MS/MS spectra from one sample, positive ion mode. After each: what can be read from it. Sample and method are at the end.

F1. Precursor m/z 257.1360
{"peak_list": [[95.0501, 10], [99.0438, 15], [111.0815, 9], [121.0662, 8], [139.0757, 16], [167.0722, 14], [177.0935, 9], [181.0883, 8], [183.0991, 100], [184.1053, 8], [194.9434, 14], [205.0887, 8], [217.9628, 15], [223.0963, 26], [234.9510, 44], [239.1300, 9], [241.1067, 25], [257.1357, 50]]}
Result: Best ion formula, uncertain: C11H22NaO5+. It comes off at 1.4 min.
Assigned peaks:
- 95.0501 = C6H7O+ (loss of C5H15NaO4)
- 99.0438 = C5H7O2+ (loss of C6H15NaO3)
- 111.0815 = C7H11O+ (loss of C4H11NaO4)
- 121.0662 = C8H9O+ (loss of C3H13NaO4)
- 139.0757 = C8H11O2+ (loss of C3H11NaO3)
- 183.0991 = C8H16NaO3+ (loss of C3H6O2)
- 241.1067 = C10H18NaO5+ (loss of CH4)
- 257.1357 = C11H22NaO5+ (precursor)

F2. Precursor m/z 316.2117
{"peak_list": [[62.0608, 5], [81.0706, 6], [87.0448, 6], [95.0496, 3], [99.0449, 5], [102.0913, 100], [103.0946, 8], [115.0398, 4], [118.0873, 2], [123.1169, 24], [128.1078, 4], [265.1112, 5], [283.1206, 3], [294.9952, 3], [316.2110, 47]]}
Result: Ion C16H30NO5+, likely [M+H]+ of C16H29NO5; structure open. It comes off at 1.4 min.
Assigned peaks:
- 62.0608 = C2H8NO+
- 81.0706 = C6H9+
- 87.0448 = C4H7O2+
- 99.0449 = C5H7O2+
- 102.0913 = C5H12NO+
- 123.1169 = C9H15+ (loss of C7H15NO5)
- 316.2110 = C16H30NO5+ (precursor)
Structure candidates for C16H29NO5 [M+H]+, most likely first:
- 0.11 COC(=O)CCC(=O)OCCN1C(C)(C)CC(O)CC1(C)C
- 0.03 CC1(C)CC(OC(=O)CCCC(=O)O)CC(C)(C)N1CCO (in silico)
- 0.03 COC(=O)CCC(=O)OC1CC(C)(C)N(CCO)C(C)(C)C1 (in silico)
- 0.83 something else

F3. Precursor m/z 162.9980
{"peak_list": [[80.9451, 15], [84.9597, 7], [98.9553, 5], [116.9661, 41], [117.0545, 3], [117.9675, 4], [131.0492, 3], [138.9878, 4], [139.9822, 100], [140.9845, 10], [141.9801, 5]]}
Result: Likely inorganic or metal-containing ion. It comes off at 1.5 min.

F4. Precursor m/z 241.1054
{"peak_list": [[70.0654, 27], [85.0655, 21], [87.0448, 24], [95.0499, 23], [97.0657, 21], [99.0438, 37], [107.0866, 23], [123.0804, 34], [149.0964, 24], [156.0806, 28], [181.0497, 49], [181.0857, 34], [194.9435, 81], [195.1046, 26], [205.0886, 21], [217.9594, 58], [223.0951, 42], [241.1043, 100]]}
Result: Losses from the precursor: H2O to 223.0951, C2H4O2 to 181.0857. Fragments with one fitting formula: 87.0448 C4H7O2+, 70.0654 C4H8N+. Commonly read as 70.0654 (proline immonium), though other structures fit. It comes off at 1.5 min.

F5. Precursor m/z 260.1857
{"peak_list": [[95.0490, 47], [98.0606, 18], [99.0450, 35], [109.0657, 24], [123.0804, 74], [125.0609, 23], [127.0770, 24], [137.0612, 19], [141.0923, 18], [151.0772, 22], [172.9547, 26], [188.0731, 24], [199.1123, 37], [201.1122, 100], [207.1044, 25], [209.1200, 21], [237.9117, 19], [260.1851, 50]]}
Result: Best ion formula, uncertain: C13H26NO4+. It comes off at 1.5 min.
Assigned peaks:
- 95.0490 = C6H7O+ (loss of C7H19NO3)
- 98.0606 = C5H8NO+ (loss of C8H18O3)
- 99.0450 = C5H7O2+ (loss of C8H19NO2)
- 109.0657 = C7H9O+ (loss of C6H17NO3)
- 125.0609 = C7H9O2+ (loss of C6H17NO2)
- 137.0612 = C8H9O2+ (loss of C5H17NO2)
- 141.0923 = C8H13O2+ (loss of C5H13NO2)
- 201.1122 = C10H17O4+ (loss of C3H9N)
- 260.1851 = C13H26NO4+ (precursor)

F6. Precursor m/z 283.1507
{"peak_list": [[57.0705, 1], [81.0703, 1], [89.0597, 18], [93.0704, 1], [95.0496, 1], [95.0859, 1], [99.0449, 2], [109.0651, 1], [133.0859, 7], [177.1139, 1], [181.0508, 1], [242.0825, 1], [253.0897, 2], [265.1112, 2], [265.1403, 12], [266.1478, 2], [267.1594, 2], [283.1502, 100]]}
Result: Best ion formula, uncertain: C13H24NaO5+. It comes off at 1.5 min.
Assigned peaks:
- 57.0705 = C4H9+
- 81.0703 = C6H9+
- 89.0597 = C4H9O2+ (loss of C9H15NaO3)
- 93.0704 = C7H9+ (loss of C6H15NaO5)
- 95.0496 = C6H7O+ (loss of C7H17NaO4)
- 95.0859 = C7H11+ (loss of C6H13NaO5)
- 99.0449 = C5H7O2+ (loss of C8H17NaO3)
- 109.0651 = C7H9O+ (loss of C6H15NaO4)
- 133.0859 = C6H13O3+ (loss of C7H11NaO2)
- 265.1403 = C13H22NaO4+ (loss of H2O)
- 283.1502 = C13H24NaO5+ (precursor)

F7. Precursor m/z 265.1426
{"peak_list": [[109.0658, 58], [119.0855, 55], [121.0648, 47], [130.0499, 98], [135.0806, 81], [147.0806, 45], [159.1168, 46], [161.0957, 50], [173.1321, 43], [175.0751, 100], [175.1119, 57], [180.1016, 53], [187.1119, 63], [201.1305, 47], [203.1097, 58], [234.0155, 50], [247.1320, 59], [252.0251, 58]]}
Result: Losses from the precursor: H2O to 247.1320, C6H10O4 to 119.0855. Fragments with one fitting formula: 159.1168 C12H15+, 119.0855 C9H11+, 109.0658 C7H9O+. It comes off at 1.5 min.

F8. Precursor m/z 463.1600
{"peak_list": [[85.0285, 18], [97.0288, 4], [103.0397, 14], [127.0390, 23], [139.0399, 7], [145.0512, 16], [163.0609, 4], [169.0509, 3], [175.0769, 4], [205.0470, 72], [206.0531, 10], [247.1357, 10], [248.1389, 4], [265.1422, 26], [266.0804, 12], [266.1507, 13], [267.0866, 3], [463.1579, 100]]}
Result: Ion C21H28NaO10+, likely [M+Na]+ of C21H28O10; structure open. This scan alone may not settle the call. It comes off at 1.5 min.
Assigned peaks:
- 85.0285 = C4H5O2+
- 97.0288 = C5H5O2+
- 103.0397 = C4H7O3+
- 127.0390 = C6H7O3+
- 139.0399 = C7H7O3+
- 163.0609 = C6H11O5+
- 169.0509 = C8H9O4+
- 175.0769 = C11H11O2+
- 205.0470 = C9H10NaO4+
- 463.1579 = C21H28NaO10+ (precursor)
Structure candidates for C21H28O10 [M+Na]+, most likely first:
- 0.15 COc1cc(C(O)C(CO)Oc2c(OC)cc(C(O)C(O)CO)cc2OC)ccc1O
- 0.85 something else

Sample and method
Sample origin: Homo sapiens
Mass spectrometer: Q Exactive
Preparation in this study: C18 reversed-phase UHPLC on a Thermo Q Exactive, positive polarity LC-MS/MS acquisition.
Method: C18 RP-UHPLC, positive mode, Q Exactive
Material: feces
Project: ONR HumanStudy
MassIVE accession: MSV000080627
